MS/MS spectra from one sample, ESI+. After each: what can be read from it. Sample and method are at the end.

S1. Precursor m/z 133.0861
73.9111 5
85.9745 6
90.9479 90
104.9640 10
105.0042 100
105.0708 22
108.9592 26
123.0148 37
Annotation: Tentative composition C6H13O3+. Some main peaks are unassigned, so the spectrum may be mixed. Elutes at 240 s.

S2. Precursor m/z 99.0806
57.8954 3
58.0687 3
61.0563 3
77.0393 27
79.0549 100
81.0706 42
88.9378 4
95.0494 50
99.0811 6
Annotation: Likely formula C6H10O ([M+H]+, ion C6H11O+). Elutes at 249 s.

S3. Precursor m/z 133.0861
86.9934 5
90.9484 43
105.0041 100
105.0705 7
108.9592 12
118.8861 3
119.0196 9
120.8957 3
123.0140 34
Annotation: Tentative composition C6H13O3+. Some main peaks are unassigned, so the spectrum may be mixed. Elutes at 272 s.

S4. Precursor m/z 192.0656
84.9603 4
94.0659 16 C6H8N+ (C4H2O3 lost)
99.0084 11 C4H3O3+ (C6H7N lost)
104.0496 28 C7H6N+ (C3H4O3 lost)
118.0660 12 C8H8N+ (C2H2O3 lost)
130.9799 4
132.0446 26 C8H6NO+ (C2H4O2 lost)
146.0601 100 C9H8NO+ (CH2O2 lost)
174.0560 4 C10H8NO2+ (H2O lost)
Annotation: Likely formula C10H9NO3 ([M+H]+, ion C10H10NO3+). Elutes at 255 s.

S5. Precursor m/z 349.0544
50.9603 5
97.0291 11 C5H5O2+
137.0459 100 C5H5N4O+
162.0415 5
217.1413 5
Annotation: [M+H]+ of C10H13N4O8P; best candidate, uncertain: Inosine-5'-monophosphate, O=c1nc[nH]c2c1ncn2C1OC(COP(=O)(O)O)C(O)C1O. Elutes at 269 s.
Structure candidates for C10H13N4O8P [M+H]+, most likely first: Inosine-5'-monophosphate, O=c1nc[nH]c2c1ncn2C1OC(COP(=O)(O)O)C(O)C1O: 0.59 | Inosine 2'-phosphate, O=c1nc[nH]c2c1ncn2C1OC(CO)C(O)C1OP(=O)(O)O: 0.07 | O=P(O)(O)OCC1OC(n2cnc3nc(O)ncc32)C(O)C1O: 0.05 | other: 0.29

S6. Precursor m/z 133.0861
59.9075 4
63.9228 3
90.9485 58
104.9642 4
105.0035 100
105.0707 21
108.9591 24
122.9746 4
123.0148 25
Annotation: Tentative composition C6H13O3+. Some main peaks are unassigned, so the spectrum may be mixed. Elutes at 244 s.

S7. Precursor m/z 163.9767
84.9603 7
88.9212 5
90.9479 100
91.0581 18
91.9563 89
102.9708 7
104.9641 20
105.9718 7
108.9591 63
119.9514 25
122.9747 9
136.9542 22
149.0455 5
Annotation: Likely inorganic or metal-containing ion. Elutes at 268 s.

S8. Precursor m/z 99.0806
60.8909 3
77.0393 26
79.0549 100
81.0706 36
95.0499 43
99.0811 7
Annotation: Likely formula C6H10O ([M+H]+, ion C6H11O+). Elutes at 237 s.

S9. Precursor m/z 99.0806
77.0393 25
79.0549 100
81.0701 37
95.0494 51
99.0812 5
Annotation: Likely formula C6H10O ([M+H]+, ion C6H11O+). Elutes at 265 s.

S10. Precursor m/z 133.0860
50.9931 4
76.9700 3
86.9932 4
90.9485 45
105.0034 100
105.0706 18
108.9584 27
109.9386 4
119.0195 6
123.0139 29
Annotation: Tentative composition C6H13O3+. Some main peaks are unassigned, so the spectrum may be mixed. Elutes at 256 s.

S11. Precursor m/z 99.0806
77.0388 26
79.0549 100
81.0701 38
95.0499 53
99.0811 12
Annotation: Likely formula C6H10O ([M+H]+, ion C6H11O+). Elutes at 273 s.

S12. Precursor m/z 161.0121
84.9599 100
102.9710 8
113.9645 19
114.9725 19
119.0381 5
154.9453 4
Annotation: Likely inorganic or metal-containing ion. Elutes at 242 s.

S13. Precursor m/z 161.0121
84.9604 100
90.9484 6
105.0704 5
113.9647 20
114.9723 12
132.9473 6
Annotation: Likely inorganic or metal-containing ion. Elutes at 247 s.

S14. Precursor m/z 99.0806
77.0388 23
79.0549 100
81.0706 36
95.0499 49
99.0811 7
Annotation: Likely formula C6H10O ([M+H]+, ion C6H11O+). Elutes at 261 s.

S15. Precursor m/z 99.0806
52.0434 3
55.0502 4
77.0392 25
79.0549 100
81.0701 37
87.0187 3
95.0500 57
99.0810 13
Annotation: Likely formula C6H10O ([M+H]+, ion C6H11O+). Elutes at 241 s.

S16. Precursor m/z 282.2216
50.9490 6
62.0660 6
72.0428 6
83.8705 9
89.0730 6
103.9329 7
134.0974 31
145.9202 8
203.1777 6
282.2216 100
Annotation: Likely formula C20H27N ([M+H]+, ion C20H28N+). Elutes at 268 s.

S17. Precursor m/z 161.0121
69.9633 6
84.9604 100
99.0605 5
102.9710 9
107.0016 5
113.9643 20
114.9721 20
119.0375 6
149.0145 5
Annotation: Likely inorganic or metal-containing ion. Elutes at 262 s.

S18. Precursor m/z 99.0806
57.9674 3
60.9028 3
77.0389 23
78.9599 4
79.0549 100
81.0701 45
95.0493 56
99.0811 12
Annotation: Likely formula C6H10O ([M+H]+, ion C6H11O+). Elutes at 245 s.

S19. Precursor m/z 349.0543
53.0226 4
53.9936 4
78.9848 4
81.1166 4
97.0288 4 C5H5O2+
137.0459 100 C5H5N4O+
169.1121 4
338.9033 4
Annotation: [M+H]+ of C10H13N4O8P; best candidate, uncertain: Inosine-5'-monophosphate, O=c1nc[nH]c2c1ncn2C1OC(COP(=O)(O)O)C(O)C1O. Elutes at 258 s.
Structure candidates for C10H13N4O8P [M+H]+, most likely first: Inosine-5'-monophosphate, O=c1nc[nH]c2c1ncn2C1OC(COP(=O)(O)O)C(O)C1O: 0.60 | inosine 3'-monophosphate, O=P(O)(O)OC1C(CO)OC(n2cnc3c(O)ncnc32)C1O: 0.04 | Inosine 2'-phosphate, O=c1nc[nH]c2c1ncn2C1OC(CO)C(O)C1OP(=O)(O)O: 0.04 | other: 0.32

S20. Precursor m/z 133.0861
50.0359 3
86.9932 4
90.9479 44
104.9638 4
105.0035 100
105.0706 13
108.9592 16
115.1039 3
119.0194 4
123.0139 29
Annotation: Tentative composition C6H13O3+. Some main peaks are unassigned, so the spectrum may be mixed. Elutes at 260 s.

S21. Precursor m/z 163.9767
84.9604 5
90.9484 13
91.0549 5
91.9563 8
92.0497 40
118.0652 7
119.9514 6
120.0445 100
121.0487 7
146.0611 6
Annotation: Likely inorganic or metal-containing ion. A better scan would help confirm this. Elutes at 248 s.

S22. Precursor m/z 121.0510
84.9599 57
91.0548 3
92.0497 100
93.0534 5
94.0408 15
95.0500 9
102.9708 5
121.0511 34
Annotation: Tentative composition C5H5N4+. This spectrum alone may not be enough to confirm it. Some main peaks are unassigned, so the spectrum may be mixed. Elutes at 248 s.

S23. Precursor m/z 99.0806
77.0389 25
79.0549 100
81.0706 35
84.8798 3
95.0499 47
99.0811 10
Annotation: Likely formula C6H10O ([M+H]+, ion C6H11O+). Elutes at 269 s.

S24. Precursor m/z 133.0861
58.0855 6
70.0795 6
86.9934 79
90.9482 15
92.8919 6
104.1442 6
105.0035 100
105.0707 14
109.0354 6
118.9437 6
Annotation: Tentative composition C6H13O3+. Some main peaks are unassigned, so the spectrum may be mixed. Elutes at 268 s.

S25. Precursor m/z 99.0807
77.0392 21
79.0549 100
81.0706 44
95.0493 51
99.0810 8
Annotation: Likely formula C6H10O ([M+H]+, ion C6H11O+). Elutes at 257 s.

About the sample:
Instrument: Thermo Fusion
Run type: standard
Material: metabolite standards
Title: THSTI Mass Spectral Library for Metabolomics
Tags: metabolomics, standards
